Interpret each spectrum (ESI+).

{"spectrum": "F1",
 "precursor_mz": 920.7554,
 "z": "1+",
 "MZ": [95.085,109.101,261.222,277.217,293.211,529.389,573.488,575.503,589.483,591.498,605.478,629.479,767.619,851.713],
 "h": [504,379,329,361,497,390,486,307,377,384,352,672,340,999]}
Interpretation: Best ion formula, uncertain: C55H102NO9+. (p = 0.71). RT 481 s. Energy setting: 35.
Peaks:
  605.478: C37H65O6+
  591.498: C37H67O5+
  589.483: C37H65O5+
  575.503: C37H67O4+
  573.488: C37H65O4+
  293.211: C18H29O3+
  277.217: C18H29O2+
  261.222: C18H29O+
  109.101: C8H13+
  95.085: C7H11+

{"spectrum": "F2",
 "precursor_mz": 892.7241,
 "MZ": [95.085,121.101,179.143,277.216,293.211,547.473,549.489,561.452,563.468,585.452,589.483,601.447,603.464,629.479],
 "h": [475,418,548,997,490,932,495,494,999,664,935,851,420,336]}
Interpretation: Low-mass fragments fit 95.085 C7H11+. RT 482 s. Energy setting: 35.

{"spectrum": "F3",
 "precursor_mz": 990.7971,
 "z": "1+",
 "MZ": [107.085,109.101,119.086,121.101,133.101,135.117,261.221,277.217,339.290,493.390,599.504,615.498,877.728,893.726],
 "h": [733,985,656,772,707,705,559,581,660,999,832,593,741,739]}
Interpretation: Low-mass fragments fit 119.086 C9H11+, 109.101 C8H13+, 107.085 C8H11+. RT 482 s. Energy setting: 35.

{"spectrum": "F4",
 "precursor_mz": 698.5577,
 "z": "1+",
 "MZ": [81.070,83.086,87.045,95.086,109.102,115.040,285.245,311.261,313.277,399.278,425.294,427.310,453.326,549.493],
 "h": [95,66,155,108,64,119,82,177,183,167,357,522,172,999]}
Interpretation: Best ion formula, uncertain: C40H76NO8+. A better scan would help confirm this. RT 482 s. Energy setting: 35.

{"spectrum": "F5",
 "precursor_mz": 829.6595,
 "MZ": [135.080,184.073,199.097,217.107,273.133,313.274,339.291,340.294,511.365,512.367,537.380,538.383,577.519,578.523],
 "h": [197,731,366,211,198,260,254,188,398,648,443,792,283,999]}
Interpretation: Low-mass fragments fit 135.080 C9H11O+. RT 482 s. Energy setting: 35.

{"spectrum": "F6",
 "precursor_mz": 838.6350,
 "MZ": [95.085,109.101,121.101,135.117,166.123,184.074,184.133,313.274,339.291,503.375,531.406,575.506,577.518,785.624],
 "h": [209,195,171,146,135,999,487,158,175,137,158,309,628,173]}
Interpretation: Best ion formula, uncertain: C48H89NO8P+. (p = 0.64) The spectrum may be mixed. RT 482 s. Energy setting: 35.
Peaks:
  577.518: C37H69O4+
  531.406: C33H55O5+
  503.375: C31H51O5+
  339.291: C24H37N+•
  313.274: C19H37O3+
  184.133: C10H18NO2+
  184.074: C5H15NO4P+
  166.123: C10H16NO+
  109.101: C8H13+
  95.085: C7H11+

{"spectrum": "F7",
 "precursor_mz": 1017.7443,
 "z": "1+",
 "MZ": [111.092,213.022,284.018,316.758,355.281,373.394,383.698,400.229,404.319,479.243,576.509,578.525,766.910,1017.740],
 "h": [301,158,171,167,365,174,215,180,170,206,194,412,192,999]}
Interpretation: Low-mass fragments fit 111.092 C6H11N2+. RT 482 s. Energy setting: 35.

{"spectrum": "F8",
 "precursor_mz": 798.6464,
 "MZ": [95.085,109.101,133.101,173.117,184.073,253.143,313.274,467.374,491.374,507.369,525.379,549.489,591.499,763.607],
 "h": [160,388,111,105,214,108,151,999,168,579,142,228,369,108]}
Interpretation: Best ion formula, uncertain: C46H88NO9+. (p = 0.65). RT 482 s. Energy setting: 35.
Peaks:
  763.607: C46H83O8+ loss of H2O + NH3
  591.499: C37H67O5+
  549.489: C35H65O4+
  525.379: C30H53O7+
  467.374: C28H51O5+
  313.274: C19H37O3+
  253.143: C14H21O4+
  184.073: C9H12O4+•
  173.117: C9H17O3+
  109.101: C8H13+
  95.085: C7H11+

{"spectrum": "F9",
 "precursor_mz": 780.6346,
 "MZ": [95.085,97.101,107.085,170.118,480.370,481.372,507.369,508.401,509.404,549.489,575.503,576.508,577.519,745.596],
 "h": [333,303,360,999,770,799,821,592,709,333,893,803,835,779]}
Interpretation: Precursor loses H2O + NH3 to 745.596. Low-mass fragments fit 170.118 C9H16NO2+, 107.085 C8H11+, 97.101 C7H13+, 95.085 C7H11+. RT 483 s. Energy setting: 35.

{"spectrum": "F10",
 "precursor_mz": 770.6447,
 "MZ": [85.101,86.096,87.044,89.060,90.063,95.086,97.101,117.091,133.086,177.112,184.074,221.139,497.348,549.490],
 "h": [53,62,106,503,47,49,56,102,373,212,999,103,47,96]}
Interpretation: Low-mass fragments fit 117.091 C6H13O2+, 97.101 C7H13+, 89.060 C4H9O2+, 87.044 C4H7O2+, 86.096 C5H12N+, 85.101 C6H13+. Commonly read as 89.060 (polyethylene glycol unit), though other structures fit. The spectrum may be mixed. RT 483 s. Energy setting: 35.

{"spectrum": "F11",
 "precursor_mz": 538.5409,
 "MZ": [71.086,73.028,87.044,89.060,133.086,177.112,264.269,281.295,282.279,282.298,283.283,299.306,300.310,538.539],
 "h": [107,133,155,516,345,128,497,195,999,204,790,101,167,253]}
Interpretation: [M+H]+ of C34H68N2O2; a weak lead is N-[2-(hexadecanoylamino)ethyl]hexadecanamide, CCCCCCCCCCCCCCCC(=O)NCCNC(=O)CCCCCCCCCCCCCCC or something close to it. What was isolated is the M+1 isotope of that ion. (p = 0.62). RT 483 s. Energy setting: 35.

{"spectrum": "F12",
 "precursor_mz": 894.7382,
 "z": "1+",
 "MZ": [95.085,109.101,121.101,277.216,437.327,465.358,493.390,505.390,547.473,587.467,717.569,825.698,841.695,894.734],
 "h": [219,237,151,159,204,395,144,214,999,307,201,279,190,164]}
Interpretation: Low-mass fragments fit 109.101 C8H13+, 95.085 C7H11+. RT 483 s. Energy setting: 35.

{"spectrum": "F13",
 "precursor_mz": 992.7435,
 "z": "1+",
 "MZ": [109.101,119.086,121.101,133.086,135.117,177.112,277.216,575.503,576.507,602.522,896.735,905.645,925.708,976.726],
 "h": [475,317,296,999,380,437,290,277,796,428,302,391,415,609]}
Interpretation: Best ion formula, uncertain: C59H104NNaO7P+. Another ion of the same compound would help confirm this. (p = 0.64) The spectrum may be mixed. RT 485 s. Energy setting: 35.
Peaks:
  976.726: C59H102NaO7P+•
  925.708: C57H98O7P+ loss of C2H6NNa
  277.216: C18H29O2+
  119.086: C9H11+
  109.101: C8H13+

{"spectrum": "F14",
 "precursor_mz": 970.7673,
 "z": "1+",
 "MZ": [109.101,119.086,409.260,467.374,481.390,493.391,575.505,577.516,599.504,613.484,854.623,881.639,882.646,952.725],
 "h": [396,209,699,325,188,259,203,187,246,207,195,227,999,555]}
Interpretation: Best ion formula, uncertain: C59H105NO7P+. A better scan would help confirm this. (p = 0.69). RT 485 s. Energy setting: 35.
Peaks:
  952.725: C59H101O7P+•
  882.646: C54H91O7P+•
  599.504: C39H67O4+
  575.505: C37H67O4+
  119.086: C9H11+
  109.101: C8H13+

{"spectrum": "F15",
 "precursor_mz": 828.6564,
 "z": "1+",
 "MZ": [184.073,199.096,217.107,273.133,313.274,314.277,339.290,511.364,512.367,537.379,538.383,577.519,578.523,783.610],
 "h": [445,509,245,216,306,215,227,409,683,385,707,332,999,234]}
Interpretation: No annotation. RT 485 s. Energy setting: 35.

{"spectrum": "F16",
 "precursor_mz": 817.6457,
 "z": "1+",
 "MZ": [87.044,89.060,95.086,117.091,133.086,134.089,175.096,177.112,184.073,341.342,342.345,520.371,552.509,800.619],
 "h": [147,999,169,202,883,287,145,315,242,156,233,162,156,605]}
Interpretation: Ion C42H90NO13+, likely [M+NH4]+ of C42H86O13; structure open. Likely class: Organooxygen compounds. What was isolated is the M+1 isotope of that ion. (p = 0.92). RT 485 s. Energy setting: 35.

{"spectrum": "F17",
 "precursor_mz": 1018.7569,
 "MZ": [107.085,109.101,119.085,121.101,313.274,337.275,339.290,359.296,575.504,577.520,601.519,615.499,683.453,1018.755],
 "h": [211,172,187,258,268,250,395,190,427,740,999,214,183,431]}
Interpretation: Best ion formula, uncertain: C59H104NO12+. (p = 0.56). RT 485 s. Energy setting: 35.
Peaks:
  1018.755: precursor
  615.499: C39H67O5+
  601.519: C39H69O4+
  577.520: C37H69O4+
  575.504: C37H67O4+
  359.296: C24H39O2+
  339.290: C21H39O3+
  337.275: C21H37O3+
  313.274: C19H37O3+
  119.085: C9H11+
  109.101: C8H13+
  107.085: C8H11+

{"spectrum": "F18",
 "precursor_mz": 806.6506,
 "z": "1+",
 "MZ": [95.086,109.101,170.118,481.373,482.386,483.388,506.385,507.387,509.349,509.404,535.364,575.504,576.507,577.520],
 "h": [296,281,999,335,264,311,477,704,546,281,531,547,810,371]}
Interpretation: Best ion formula, uncertain: C48H88NO8+. A better scan would help confirm this. (p = 0.78). RT 486 s. Energy setting: 35.
Peaks:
  577.520: C37H69O4+
  575.504: C37H67O4+
  535.364: C31H51O7+
  509.404: C27H57O8+
  509.349: C29H49O7+
  507.387: C27H55O8+
  506.385: C30H52NO5+
  482.386: C28H52NO5+
  481.373: C25H53O8+
  170.118: C9H16NO2+
  109.101: C8H13+
  95.086: C7H11+

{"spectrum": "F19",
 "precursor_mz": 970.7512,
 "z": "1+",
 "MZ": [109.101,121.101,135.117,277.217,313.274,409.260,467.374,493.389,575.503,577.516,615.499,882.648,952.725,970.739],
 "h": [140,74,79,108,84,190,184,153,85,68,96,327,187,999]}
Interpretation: Low-mass fragments fit 109.101 C8H13+. RT 486 s. Energy setting: 35.

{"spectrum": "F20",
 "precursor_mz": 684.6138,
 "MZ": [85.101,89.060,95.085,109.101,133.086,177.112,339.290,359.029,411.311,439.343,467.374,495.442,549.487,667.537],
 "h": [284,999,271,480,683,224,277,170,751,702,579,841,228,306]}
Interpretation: Ion C41H82NO6+, likely [M+NH4]+ of C41H78O6; structure open. (p = 0.81) The spectrum may be mixed. RT 486 s. Energy setting: 35.
Peaks:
  495.442: C31H59O4+ loss of C10H23NO2
  339.290: C21H39O3+
  109.101: C8H13+
  95.085: C7H11+
  85.101: C6H13+

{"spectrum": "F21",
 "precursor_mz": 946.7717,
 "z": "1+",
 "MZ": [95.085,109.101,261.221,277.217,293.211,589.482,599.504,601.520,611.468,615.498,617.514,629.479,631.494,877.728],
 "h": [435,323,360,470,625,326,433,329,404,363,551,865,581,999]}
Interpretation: Best ion formula, uncertain: C57H104NO9+. (p = 0.72). RT 486 s. Energy setting: 35.
Peaks:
  631.494: C39H67O6+
  629.479: C39H65O6+
  617.514: C39H69O5+
  615.498: C39H67O5+
  601.520: C39H69O4+
  599.504: C39H67O4+
  589.482: C37H65O5+
  293.211: C18H29O3+
  277.217: C18H29O2+
  261.221: C18H29O+
  109.101: C8H13+
  95.085: C7H11+

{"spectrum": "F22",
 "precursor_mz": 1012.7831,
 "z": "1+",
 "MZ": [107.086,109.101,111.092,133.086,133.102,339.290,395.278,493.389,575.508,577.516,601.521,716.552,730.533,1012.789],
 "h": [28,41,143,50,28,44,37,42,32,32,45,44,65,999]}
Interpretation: Low-mass fragments fit 111.092 C6H11N2+, 109.101 C8H13+, 107.086 C8H11+. RT 487 s. Energy setting: 35.

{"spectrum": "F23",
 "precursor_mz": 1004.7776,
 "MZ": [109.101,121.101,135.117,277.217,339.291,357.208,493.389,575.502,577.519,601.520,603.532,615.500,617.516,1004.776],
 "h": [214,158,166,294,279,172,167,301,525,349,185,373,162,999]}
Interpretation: Low-mass fragments fit 109.101 C8H13+. RT 487 s. Energy setting: 35.

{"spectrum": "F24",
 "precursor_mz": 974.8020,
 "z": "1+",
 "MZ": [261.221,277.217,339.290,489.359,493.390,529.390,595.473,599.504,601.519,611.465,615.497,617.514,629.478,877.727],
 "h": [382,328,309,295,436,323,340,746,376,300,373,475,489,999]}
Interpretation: Unassigned. RT 487 s. Energy setting: 35.

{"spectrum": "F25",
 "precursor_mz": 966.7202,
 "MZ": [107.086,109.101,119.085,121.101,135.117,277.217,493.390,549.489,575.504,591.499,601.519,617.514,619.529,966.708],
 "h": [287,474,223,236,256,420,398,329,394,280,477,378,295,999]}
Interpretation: Low-mass fragments fit 119.085 C9H11+, 109.101 C8H13+, 107.086 C8H11+. RT 488 s. Energy setting: 35.

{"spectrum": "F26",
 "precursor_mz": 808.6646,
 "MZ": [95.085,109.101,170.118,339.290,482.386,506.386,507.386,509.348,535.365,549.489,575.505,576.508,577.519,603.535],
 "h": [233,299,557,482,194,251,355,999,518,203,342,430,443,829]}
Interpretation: Best ion formula, uncertain: C48H90NO8+. A better scan would help confirm this. (p = 0.74). RT 488 s. Energy setting: 35.
Peaks:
  603.535: C39H71O4+
  577.519: C37H69O4+
  575.505: C37H67O4+
  549.489: C35H65O4+
  509.348: C29H49O7+
  506.386: C30H52NO5+
  339.290: C21H39O3+
  170.118: C9H16NO2+
  109.101: C8H13+
  95.085: C7H11+

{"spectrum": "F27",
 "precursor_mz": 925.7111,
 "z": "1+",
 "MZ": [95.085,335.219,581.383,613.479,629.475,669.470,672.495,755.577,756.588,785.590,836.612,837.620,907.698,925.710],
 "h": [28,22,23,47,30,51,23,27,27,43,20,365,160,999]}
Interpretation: Best ion formula, uncertain: C55H98NaO9+. RT 489 s. Energy setting: 35.
Peaks:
  925.710: precursor
  907.698: C55H96NaO8+ loss of H2O
  837.620: C50H86NaO8+ loss of C5H12O
  755.577: C45H80NaO7+ loss of C10H18O2
  669.470: C39H66NaO7+
  613.479: C37H66NaO5+
  581.383: C34H54NaO6+
  335.219: C18H32NaO4+
  95.085: C7H11+

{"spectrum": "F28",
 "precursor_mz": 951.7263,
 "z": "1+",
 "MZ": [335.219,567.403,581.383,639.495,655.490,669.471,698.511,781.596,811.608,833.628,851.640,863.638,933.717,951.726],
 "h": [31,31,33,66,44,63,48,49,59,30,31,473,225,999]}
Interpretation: Best ion formula, uncertain: C57H100NaO9+. RT 489 s. Energy setting: 35.
Peaks:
  951.726: precursor
  933.717: C57H98NaO8+ loss of H2O
  863.638: C52H88NaO8+ loss of C5H12O
  851.640: C51H88NaO8+ loss of C6H12O
  833.628: C51H86NaO7+ loss of C6H14O2
  655.490: C39H68NaO6+
  581.383: C34H54NaO6+
  335.219: C18H32NaO4+

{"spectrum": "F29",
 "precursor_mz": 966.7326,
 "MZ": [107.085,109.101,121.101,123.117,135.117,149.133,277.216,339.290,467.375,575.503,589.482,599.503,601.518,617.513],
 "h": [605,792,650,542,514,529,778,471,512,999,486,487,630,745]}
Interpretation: Low-mass fragments fit 149.133 C11H17+, 123.117 C9H15+, 109.101 C8H13+, 107.085 C8H11+. The spectrum may be mixed. RT 489 s. Energy setting: 35.

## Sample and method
Source: Homo sapiens
MS platform: Obitrap ID-X Tribrid
Sample metadata: decomposition stage: Fresh; material: tibial bone; clinical group: deceased body donor; time: 2-10 days (fresh, pre-placement); method: reversed-phase C18, positive ESI, lipidomics
Data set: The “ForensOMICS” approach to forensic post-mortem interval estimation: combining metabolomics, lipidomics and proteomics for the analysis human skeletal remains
